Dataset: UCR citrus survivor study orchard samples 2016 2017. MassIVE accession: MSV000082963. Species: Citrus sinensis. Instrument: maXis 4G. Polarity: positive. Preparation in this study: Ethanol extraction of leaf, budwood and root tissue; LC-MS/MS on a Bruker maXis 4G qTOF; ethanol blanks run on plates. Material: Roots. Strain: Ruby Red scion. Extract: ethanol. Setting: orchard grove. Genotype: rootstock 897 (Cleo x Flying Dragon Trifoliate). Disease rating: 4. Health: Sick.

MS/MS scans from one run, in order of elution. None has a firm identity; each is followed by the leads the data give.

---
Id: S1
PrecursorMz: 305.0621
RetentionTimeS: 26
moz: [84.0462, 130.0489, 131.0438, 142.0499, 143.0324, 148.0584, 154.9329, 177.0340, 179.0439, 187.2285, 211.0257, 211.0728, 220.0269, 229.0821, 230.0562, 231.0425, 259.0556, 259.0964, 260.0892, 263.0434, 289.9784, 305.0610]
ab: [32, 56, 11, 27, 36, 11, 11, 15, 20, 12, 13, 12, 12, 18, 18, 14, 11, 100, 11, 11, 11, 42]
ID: Ion formula probably C10H18KO8+. This ion alone may not settle the call. Some main peaks are unassigned, so the spectrum may be mixed.

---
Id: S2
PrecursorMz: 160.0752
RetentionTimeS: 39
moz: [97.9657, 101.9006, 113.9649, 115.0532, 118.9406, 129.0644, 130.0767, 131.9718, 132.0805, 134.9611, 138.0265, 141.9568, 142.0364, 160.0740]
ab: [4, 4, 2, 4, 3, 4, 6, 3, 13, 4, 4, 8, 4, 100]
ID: Likely formula C10H9NO ([M+H]+, ion C10H10NO+).

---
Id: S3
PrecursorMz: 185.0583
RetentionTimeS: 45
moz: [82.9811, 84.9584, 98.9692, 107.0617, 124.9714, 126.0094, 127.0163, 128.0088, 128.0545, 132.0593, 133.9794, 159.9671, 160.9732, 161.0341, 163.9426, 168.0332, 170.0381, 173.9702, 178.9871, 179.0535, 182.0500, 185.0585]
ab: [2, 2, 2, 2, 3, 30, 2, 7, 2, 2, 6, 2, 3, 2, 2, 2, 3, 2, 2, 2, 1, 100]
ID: Tentative formulas, best first: C12H9O2+ 0.09.

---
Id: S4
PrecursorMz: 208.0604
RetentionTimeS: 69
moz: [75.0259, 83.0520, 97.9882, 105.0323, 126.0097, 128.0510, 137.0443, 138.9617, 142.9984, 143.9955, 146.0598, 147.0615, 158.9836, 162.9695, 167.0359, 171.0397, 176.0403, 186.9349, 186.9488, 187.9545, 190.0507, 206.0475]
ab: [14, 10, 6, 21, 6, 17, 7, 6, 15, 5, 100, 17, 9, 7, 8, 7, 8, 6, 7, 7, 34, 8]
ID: Likely formula C10H9NO4 ([M+H]+, ion C10H10NO4+). Estimated probability 0.84.
Assigned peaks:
97.9882 = C3NO3+
105.0323 = C7H5O+
146.0598 = C9H8NO+ (CH2O3 lost)
190.0507 = C10H8NO3+ (H2O lost)

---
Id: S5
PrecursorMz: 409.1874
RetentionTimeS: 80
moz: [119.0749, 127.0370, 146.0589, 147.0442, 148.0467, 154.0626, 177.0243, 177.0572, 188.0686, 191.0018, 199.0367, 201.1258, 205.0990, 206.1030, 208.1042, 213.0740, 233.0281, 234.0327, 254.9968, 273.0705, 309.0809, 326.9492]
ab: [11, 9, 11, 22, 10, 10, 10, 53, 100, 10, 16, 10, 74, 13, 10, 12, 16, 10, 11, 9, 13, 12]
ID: Ion formula probably C22H25N4O4+. Estimated probability 0.56.
Assigned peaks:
146.0589 = C9H8NO+
147.0442 = C9H7O2+
201.1258 = C14H17O+
205.0990 = C16H13+
233.0281 = C9H5N4O4+

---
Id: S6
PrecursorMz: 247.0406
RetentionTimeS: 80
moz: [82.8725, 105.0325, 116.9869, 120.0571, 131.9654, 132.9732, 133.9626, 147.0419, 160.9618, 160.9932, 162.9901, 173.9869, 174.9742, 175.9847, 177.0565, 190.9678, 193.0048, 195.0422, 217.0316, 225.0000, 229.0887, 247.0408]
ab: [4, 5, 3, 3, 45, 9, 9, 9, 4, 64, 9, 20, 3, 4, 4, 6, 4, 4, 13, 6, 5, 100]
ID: [M+H]+ of C8H11ClN4OS; best candidate, uncertain: Thiamethoxam desnitro, CN1COCN(Cc2cnc(Cl)s2)C1=N. Estimated probability 0.60.
Assigned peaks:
120.0571 = C5H11ClN+
131.9654 = C4H3ClNS+
147.0419 = C4H8ClN4+ (C4H4OS lost)
160.9932 = C5H6ClN2S+ (C3H6N2O lost)
173.9869 = C5H5ClN3S+ (C3H7NO lost)
195.0422 = C8H8ClN4+ (H4OS lost)
217.0316 = C7H10ClN4S+ (CH2O lost)
247.0408 = C8H12ClN4OS+ precursor
Possible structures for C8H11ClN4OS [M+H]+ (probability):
Thiamethoxam desnitro, CN1COCN(Cc2cnc(Cl)s2)C1=N: 60%
other: 40%

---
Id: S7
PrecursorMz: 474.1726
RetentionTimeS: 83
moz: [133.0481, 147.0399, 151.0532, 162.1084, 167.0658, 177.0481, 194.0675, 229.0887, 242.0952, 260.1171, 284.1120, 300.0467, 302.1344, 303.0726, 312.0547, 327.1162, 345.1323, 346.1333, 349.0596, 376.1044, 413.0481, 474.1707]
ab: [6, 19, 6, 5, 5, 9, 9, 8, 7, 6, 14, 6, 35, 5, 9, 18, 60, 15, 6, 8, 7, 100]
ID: [M+H]+ of C20H23N7O7; best candidate, uncertain: Folinic acid, Nc1nc(=O)c2c([nH]1)NCC(CNc1ccc(C(=O)NC(CCC(=O)O)C(=O)O)cc1)N2C=O. Class: Carboxylic acids and derivatives. A better scan would help confirm this. Estimated probability 0.68.
Assigned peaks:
133.0481 = C5H9O4+
151.0532 = C12H7+
194.0675 = C7H8N5O2+
303.0726 = C13H11N4O5+
312.0547 = C10H10N5O7+
376.1044 = C19H14N5O4+ (CH10N2O3 lost)
474.1707 = C20H24N7O7+ precursor
Possible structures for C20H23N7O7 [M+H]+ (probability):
Folinic acid, Nc1nc(=O)c2c([nH]1)NCC(CNc1ccc(C(=O)NC(CCC(=O)O)C(=O)O)cc1)N2C=O: 68%
CN1C(=O)c2nc(N)nc(=O)n2CC1CNc1ccc(C(=O)NC(CCC(=O)O)C(=O)O)cc1: 4%
10-Formyltetrahydrofolate, Nc1nc2c(c(=O)[nH]1)NC(CN(C=O)c1ccc(C(=O)NC(CCC(=O)O)C(=O)O)cc1)CN2: 3%
other: 25%

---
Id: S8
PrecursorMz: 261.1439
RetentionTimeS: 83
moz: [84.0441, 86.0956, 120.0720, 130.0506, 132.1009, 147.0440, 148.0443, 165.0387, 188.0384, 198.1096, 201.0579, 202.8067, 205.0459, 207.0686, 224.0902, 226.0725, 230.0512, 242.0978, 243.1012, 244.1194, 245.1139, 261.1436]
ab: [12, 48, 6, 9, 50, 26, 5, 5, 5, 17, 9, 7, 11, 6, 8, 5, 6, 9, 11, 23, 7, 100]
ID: [M+H]+ of C11H20N2O5; a weak lead is gamma-Glutamylleucine, CC(C)CC(NC(=O)CCC(N)C(=O)O)C(=O)O or something close to it. Class: Carboxylic acids and derivatives. Estimated probability 0.58.
Assigned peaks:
84.0441 = C4H6NO+
86.0956 = C5H12N+
130.0506 = C5H8NO3+
132.1009 = C6H14NO2+
147.0440 = C9H7O2+
245.1139 = C10H17N2O5+ (CH4 lost)
261.1436 = C11H21N2O5+ precursor
Possible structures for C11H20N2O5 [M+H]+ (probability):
gamma-Glutamylleucine, CC(C)CC(NC(=O)CCC(N)C(=O)O)C(=O)O: 31%
gamma-Glu-Ile, CCC(C)C(NC(=O)CCC(N)C(=O)O)C(=O)O: 26%
2-[[(4S)-4-amino-4-carboxybutanoyl]amino]hexanoic acid, CCCCC(NC(=O)CCC(N)C(=O)O)C(=O)O: 6%
other: 37%

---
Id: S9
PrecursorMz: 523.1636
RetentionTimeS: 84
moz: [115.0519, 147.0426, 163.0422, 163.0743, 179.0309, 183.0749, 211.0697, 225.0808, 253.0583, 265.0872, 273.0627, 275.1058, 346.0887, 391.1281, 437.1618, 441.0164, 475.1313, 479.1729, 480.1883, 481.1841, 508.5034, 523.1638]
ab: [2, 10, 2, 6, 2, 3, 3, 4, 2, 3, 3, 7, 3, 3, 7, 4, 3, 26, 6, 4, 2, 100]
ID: Ion formula probably C19H32NaO15+. This ion alone may not settle the call. Estimated probability 0.71.
Assigned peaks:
163.0743 = C10H11O2+
179.0309 = C7H8NaO4+
437.1618 = C16H30NaO12+ (C3H2O3 lost)
479.1729 = C18H32NaO13+ (CO2 lost)
523.1638 = C19H32NaO15+ precursor

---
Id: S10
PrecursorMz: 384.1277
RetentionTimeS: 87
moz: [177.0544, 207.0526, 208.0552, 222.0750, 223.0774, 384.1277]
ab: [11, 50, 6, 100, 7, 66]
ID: Likely formula C17H21NO9 ([M+H]+, ion C17H22NO9+). Estimated probability 0.85.
Assigned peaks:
177.0544 = C10H9O3+
222.0750 = C11H12NO4+
384.1277 = C17H22NO9+ precursor

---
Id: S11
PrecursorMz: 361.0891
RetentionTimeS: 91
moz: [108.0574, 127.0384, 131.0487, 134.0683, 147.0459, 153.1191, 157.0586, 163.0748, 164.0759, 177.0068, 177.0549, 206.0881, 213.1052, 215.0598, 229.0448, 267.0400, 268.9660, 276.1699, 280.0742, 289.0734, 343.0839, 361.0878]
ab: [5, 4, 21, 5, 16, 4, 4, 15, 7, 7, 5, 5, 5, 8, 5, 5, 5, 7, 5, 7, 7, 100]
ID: Ion formula C16H18NaO8+; adduct and structure open. A better scan would help confirm this.

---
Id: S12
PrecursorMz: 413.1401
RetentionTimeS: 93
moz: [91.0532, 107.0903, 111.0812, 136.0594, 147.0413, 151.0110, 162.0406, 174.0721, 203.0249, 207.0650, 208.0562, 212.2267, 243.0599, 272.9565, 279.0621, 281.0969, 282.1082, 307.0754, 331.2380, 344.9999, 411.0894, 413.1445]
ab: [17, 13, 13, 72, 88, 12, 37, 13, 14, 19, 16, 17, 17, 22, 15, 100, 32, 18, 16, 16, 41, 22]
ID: [M+H]+ of C15H20N6O8; probably N6-Threonylcarbamoyladenosine, CC(O)C(NC(=O)Nc1ncnc2c1ncn2C1OC(CO)C(O)C1O)C(=O)O or a near isomer. Estimated probability 0.71.
Assigned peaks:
91.0532 = C7H7+
111.0812 = C7H11O+
136.0594 = C4H10NO4+
162.0406 = C6H4N5O+
208.0562 = C5H10N3O6+
243.0599 = C9H11N2O6+
282.1082 = C12H16N3O5+
413.1445 = C15H21N6O8+ precursor
Possible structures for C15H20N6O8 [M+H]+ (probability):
N6-Threonylcarbamoyladenosine, CC(O)C(NC(=O)Nc1ncnc2c1ncn2C1OC(CO)C(O)C1O)C(=O)O: 43%
CC(O)C(NC(=O)Nc1ncnc2c1ncn2C1(CO)OCC(O)C1O)C(=O)O: 6%
CC(O)C(NC(=O)Nc1ncnc2c1ncn2C1(O)COC(CO)C1O)C(=O)O: 5%
other: 46%

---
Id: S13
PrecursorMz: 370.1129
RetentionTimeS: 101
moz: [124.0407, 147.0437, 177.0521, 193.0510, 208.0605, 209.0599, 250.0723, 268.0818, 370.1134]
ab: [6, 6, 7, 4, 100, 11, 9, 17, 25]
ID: Likely formula C16H19NO9 ([M+H]+, ion C16H20NO9+). Estimated probability 0.78.
Assigned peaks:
147.0437 = C9H7O2+
208.0605 = C10H10NO4+
209.0599 = C14H9O2+
250.0723 = C12H12NO5+
268.0818 = C12H14NO6+
370.1134 = C16H20NO9+ precursor

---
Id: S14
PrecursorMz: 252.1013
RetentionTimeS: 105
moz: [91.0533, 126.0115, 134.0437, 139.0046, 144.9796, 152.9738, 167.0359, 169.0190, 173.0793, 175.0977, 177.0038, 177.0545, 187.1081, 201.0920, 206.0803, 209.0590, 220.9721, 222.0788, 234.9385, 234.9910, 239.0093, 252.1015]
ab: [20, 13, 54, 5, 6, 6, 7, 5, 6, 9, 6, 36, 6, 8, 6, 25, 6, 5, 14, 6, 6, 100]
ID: Tentative formulas, best first: C8H18N3O4S+ 0.10.

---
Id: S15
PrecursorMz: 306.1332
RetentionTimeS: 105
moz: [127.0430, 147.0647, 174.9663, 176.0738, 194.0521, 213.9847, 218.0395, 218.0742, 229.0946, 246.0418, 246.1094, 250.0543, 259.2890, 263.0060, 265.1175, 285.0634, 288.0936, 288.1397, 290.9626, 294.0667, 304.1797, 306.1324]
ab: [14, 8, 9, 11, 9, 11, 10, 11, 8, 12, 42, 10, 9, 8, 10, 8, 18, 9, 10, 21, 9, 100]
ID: Ion formula probably C16H20NO5+. A better scan would help confirm this. Some main peaks are unassigned, so the spectrum may be mixed.
